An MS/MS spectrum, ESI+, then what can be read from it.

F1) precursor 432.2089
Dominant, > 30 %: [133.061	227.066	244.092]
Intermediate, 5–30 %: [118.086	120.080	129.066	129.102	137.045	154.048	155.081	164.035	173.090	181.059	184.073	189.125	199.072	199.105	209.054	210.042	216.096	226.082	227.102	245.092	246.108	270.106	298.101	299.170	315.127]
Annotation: Small ions: 118.086 C5H12NO2+. Eluted at 28 s.

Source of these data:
Organism: Mus musculus
Acquired on: maXis
Preparation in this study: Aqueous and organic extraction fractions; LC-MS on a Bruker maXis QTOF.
Extract: aqueous
Project: Mouse dataset
Repository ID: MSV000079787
